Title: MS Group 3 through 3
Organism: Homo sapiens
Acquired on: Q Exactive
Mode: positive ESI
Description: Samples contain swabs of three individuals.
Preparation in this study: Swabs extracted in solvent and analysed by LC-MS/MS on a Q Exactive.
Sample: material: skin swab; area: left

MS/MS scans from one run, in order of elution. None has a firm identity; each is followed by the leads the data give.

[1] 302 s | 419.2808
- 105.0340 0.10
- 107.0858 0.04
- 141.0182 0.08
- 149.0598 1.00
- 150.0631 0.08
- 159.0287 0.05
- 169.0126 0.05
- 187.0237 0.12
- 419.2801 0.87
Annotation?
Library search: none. Formula candidates: C25H39O5+ 0.72. Assuming C25H39O5+: fragments: 169.0126 C7H5O5+, 159.0287 C6H7O5+, 149.0598 C9H9O2+, 141.0182 C6H5O4+, 107.0858 C8H11+, 105.0340 C7H5O+.

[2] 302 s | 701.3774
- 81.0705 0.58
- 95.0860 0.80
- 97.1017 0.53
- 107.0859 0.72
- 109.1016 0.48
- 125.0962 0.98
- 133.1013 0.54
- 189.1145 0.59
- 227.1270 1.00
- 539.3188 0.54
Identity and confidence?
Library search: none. No confident formula. Fragments with one fitting formula: 133.1013 C10H13+, 109.1016 C8H13+, 107.0859 C8H11+, 97.1017 C7H13+, 95.0860 C7H11+, 81.0705 C6H9+.

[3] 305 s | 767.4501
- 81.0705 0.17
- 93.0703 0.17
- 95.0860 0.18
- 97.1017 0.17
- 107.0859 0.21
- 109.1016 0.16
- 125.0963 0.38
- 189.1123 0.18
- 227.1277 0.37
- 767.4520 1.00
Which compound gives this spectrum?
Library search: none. No confident formula. Fragments with one fitting formula: 109.1016 C8H13+, 107.0859 C8H11+, 97.1017 C7H13+, 95.0860 C7H11+, 93.0703 C7H9+, 81.0705 C6H9+.

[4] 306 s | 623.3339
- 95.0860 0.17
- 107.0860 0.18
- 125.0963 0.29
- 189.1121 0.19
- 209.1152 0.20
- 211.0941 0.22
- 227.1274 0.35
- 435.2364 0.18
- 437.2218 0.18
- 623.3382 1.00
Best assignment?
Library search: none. No confident formula. Fragments with one fitting formula: 107.0860 C8H11+, 95.0860 C7H11+.

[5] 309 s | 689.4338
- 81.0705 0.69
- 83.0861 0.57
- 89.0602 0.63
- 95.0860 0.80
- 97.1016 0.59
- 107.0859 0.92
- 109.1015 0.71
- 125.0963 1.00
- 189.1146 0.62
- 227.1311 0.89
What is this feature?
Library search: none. No confident formula. Fragments with one fitting formula: 109.1015 C8H13+, 107.0859 C8H11+, 97.1016 C7H13+, 95.0860 C7H11+, 89.0602 C4H9O2+, 83.0861 C6H11+, 81.0705 C6H9+.

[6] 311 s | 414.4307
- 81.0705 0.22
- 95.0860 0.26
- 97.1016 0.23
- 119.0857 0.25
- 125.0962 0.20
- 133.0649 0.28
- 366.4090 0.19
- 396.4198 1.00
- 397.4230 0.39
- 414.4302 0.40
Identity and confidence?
C26H56NO2+; most likely C26H55NO2 as [M+H]+. No structure assigned. (p = 0.83).
Peak assignments: 81.0705 C6H9+; 95.0860 C7H11+; 97.1016 C7H13+; 366.4090 C25H52N+ loss of CH4O2; 396.4198 C26H54NO+ loss of H2O; 414.4302 C26H56NO2+ (precursor)

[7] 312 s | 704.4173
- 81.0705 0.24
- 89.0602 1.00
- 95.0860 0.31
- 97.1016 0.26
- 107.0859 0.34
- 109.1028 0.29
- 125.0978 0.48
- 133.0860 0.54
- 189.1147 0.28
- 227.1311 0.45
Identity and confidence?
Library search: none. No confident formula. Fragments with one fitting formula: 133.0860 C6H13O3+, 107.0859 C8H11+, 97.1016 C7H13+, 95.0860 C7H11+, 89.0602 C4H9O2+, 81.0705 C6H9+.

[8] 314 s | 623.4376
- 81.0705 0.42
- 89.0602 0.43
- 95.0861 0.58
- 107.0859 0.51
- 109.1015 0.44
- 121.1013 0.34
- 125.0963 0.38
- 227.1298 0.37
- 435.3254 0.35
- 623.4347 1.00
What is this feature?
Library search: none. Formula candidates: C33H59N4O7+ 0.14. Fragments with one fitting formula: 109.1015 C8H13+, 107.0859 C8H11+, 95.0861 C7H11+, 89.0602 C4H9O2+, 81.0705 C6H9+.

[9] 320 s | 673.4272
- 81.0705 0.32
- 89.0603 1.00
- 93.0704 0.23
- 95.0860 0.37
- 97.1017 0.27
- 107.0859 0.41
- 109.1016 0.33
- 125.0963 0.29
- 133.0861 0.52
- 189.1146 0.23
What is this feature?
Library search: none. Formula candidates: C34H61N2O11+ 0.15. Fragments with one fitting formula: 133.0861 C6H13O3+, 109.1016 C8H13+, 107.0859 C8H11+, 97.1017 C7H13+, 95.0860 C7H11+, 93.0704 C7H9+, 89.0603 C4H9O2+, 81.0705 C6H9+.

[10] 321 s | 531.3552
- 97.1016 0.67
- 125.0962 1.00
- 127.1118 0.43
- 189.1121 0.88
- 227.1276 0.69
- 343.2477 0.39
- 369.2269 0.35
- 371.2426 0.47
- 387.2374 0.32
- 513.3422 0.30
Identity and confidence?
Ion formula probably C28H51O9+.
Peak assignments: 97.1016 C7H13+; 127.1118 C8H15O+; 189.1121 C9H17O4+; 227.1276 C12H19O4+; 343.2477 C19H35O5+ loss of C9H16O4; 369.2269 C20H33O6+ loss of C8H18O3; 371.2426 C20H35O6+ loss of C8H16O3; 387.2374 C20H35O7+ loss of C8H16O2; 513.3422 C28H49O8+ loss of H2O

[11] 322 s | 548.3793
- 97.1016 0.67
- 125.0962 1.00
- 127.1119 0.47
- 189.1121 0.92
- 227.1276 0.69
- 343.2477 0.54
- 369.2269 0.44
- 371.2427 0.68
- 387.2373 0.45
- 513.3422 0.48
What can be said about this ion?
Ion formula probably C28H54NO9+.
Peak assignments: 97.1016 C7H13+; 127.1119 C8H15O+; 189.1121 C9H17O4+; 227.1276 C12H19O4+; 343.2477 C19H35O5+; 371.2427 C20H35O6+ loss of C8H19NO3; 387.2373 C20H35O7+ loss of C8H19NO2; 513.3422 C28H49O8+ loss of H2O + NH3

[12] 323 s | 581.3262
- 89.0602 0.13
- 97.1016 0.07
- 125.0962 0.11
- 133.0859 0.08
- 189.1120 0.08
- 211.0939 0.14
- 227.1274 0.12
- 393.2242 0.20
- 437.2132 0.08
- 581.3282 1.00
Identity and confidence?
Ion formula probably C29H50NaO10+.
Peak assignments: 89.0602 C4H9O2+; 97.1016 C7H13+; 133.0859 C6H13O3+; 189.1120 C9H17O4+; 211.0939 C9H16NaO4+; 227.1274 C12H19O4+; 393.2242 C20H34NaO6+ loss of C9H16O4; 437.2132 C21H34NaO8+ loss of C8H16O2; 581.3282 C29H50NaO10+ (precursor)

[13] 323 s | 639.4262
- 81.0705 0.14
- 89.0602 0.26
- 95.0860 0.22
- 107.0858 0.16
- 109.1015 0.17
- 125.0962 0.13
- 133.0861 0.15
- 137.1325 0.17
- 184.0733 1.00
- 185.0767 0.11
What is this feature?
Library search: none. No confident formula. Fragments with one fitting formula: 137.1325 C10H17+, 133.0861 C6H13O3+, 109.1015 C8H13+, 107.0858 C8H11+, 95.0860 C7H11+, 89.0602 C4H9O2+, 81.0705 C6H9+.

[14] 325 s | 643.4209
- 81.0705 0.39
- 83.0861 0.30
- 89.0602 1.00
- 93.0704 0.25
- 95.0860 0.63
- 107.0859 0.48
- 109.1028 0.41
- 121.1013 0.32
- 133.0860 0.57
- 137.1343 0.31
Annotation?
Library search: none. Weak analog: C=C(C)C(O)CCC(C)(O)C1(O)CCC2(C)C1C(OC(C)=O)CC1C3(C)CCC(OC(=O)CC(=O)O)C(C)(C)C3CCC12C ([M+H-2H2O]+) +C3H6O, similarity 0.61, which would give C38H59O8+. Formula candidates: C38H59O8+ 0.63. If right, neutral C38H58O8, [M+H]+. Assuming C38H59O8+: peaks explained: 107.0859 C8H11+, 95.0860 C7H11+, 93.0704 C7H9+, 83.0861 C6H11+, 81.0705 C6H9+.

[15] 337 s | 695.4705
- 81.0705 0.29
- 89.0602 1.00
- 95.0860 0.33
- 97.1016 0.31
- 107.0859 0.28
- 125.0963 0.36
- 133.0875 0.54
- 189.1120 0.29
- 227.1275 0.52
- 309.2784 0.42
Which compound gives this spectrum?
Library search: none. No confident formula. Fragments with one fitting formula: 107.0859 C8H11+, 97.1016 C7H13+, 95.0860 C7H11+, 89.0602 C4H9O2+, 81.0705 C6H9+.

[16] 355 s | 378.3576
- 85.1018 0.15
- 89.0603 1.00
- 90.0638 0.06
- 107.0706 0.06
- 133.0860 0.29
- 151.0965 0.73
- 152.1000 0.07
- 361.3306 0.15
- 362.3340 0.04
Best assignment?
[M+NH4]+ of C21H44O4; a weak lead is 2-[2-(2-pentadecoxyethoxy)ethoxy]ethanol, CCCCCCCCCCCCCCCOCCOCCOCCO or something close to it. (p = 0.66).
Peak assignments: 85.1018 C6H13+; 107.0706 C4H11O3+; 151.0965 C6H15O4+; 361.3306 C21H45O4+ loss of NH3
Possible structures for C21H44O4 [M+NH4]+ (probability): 0.66 2-[2-(2-pentadecoxyethoxy)ethoxy]ethanol, CCCCCCCCCCCCCCCOCCOCCOCCO; 0.34 not listed

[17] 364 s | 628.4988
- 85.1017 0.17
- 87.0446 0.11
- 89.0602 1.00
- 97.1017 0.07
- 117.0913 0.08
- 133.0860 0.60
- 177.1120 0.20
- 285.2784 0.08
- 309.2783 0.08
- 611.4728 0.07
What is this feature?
[M+NH4]+ of C32H66O10; a weak lead is CCCCCCCCCCCCCCOCCOCCOCCOCCOCCOCCOCCOCCOCCO or something close to it. (p = 0.67).
Peak assignments: 85.1017 C6H13+; 87.0446 C4H7O2+; 89.0602 C4H9O2+; 97.1017 C7H13+; 117.0913 C6H13O2+; 133.0860 C6H13O3+; 177.1120 C8H17O4+; 285.2784 C18H37O2+; 309.2783 C20H37O2+; 611.4728 C32H67O10+ loss of NH3
Possible structures for C32H66O10 [M+NH4]+ (probability): 0.67 CCCCCCCCCCCCCCOCCOCCOCCOCCOCCOCCOCCOCCOCCO; 0.33 not listed

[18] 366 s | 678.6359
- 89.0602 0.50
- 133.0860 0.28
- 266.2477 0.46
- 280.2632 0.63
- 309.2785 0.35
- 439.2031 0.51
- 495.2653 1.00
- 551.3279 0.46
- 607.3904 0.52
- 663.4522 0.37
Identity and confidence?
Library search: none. No confident formula. Fragments with one fitting formula: 133.0860 C6H13O3+, 89.0602 C4H9O2+.

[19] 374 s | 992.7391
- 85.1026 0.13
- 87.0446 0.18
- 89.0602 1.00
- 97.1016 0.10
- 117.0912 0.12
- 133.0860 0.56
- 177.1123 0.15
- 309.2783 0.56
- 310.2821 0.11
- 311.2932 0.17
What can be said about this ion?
C50H106NO17+; most likely C50H102O17 as [M+NH4]+. No structure assigned. (p = 0.88).
Peak assignments: 87.0446 C4H7O2+; 89.0602 C4H9O2+; 97.1016 C7H13+; 117.0912 C6H13O2+; 133.0860 C6H13O3+; 177.1123 C8H17O4+; 309.2783 C20H37O2+
Possible structures for C50H102O17 [M+NH4]+ (probability): 0.52 CCCCCCCCCCCCCCCCCCOCCOCCOCCOCCOCCOCCOCCOCCOCCOCCOCCOCCOCCOCCOCCOCCO; 0.04 CC(C)CCCCCCCCCCCCCCCOCCOCCOCCOCCOCCOCCOCCOCCOCCOCCOCCOCCOCCOCCOCCOCCO; 0.44 not listed

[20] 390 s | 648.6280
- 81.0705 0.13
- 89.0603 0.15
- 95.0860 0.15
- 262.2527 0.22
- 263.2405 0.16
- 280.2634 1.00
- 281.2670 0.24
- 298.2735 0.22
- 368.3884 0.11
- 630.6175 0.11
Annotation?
Tentatively the lipid Cer 42:2;O2 (C42H81NO3, [M+H]+). (p = 0.53).
Peak assignments: 81.0705 C6H9+; 95.0860 C7H11+; 262.2527 C18H32N+; 280.2634 C18H34NO+; 298.2735 C18H36NO2+; 368.3884 C24H50NO+; 630.6175 C42H80NO2+ loss of H2O

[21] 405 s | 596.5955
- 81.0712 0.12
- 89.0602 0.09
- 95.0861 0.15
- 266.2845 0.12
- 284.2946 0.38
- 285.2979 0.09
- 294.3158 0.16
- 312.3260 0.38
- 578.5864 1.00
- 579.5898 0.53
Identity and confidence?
Tentatively the lipid Cer 38:0;O2 (C38H77NO3, [M+H]+). (p = 0.60).
Peak assignments: 95.0861 C7H11+; 266.2845 C18H36N+; 284.2946 C18H38NO+; 294.3158 C20H40N+; 312.3260 C20H42NO+; 578.5864 C38H76NO2+ loss of H2O

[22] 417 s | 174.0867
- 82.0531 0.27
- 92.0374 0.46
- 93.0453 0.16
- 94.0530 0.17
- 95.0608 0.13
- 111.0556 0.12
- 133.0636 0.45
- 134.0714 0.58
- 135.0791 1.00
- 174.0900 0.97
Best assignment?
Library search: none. No confident formula. Fragments with one fitting formula: 111.0556 C5H7N2O+, 95.0608 C5H7N2+.

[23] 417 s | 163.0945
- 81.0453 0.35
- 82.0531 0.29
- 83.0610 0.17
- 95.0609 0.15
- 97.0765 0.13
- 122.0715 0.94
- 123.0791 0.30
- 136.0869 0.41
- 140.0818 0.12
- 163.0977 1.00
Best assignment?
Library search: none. No confident formula. Fragments with one fitting formula: 97.0765 C5H9N2+, 95.0609 C5H7N2+, 83.0610 C4H7N2+, 81.0453 C4H5N2+.

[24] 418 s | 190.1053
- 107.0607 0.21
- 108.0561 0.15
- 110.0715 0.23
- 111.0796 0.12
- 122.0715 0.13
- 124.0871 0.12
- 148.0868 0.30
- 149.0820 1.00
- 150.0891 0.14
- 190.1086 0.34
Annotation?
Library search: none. No confident formula. Fragments with one fitting formula: 124.0871 C6H10N3+, 122.0715 C6H8N3+, 110.0715 C5H8N3+, 107.0607 C6H7N2+.

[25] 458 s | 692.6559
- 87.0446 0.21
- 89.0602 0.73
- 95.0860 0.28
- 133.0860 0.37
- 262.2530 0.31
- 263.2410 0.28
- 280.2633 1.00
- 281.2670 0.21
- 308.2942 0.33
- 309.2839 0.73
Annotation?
Ion formula probably C44H86NO4+. (p = 0.78).
Peak assignments: 87.0446 C4H7O2+; 95.0860 C7H11+; 262.2530 C18H32N+; 280.2633 C18H34NO+; 308.2942 C20H38NO+
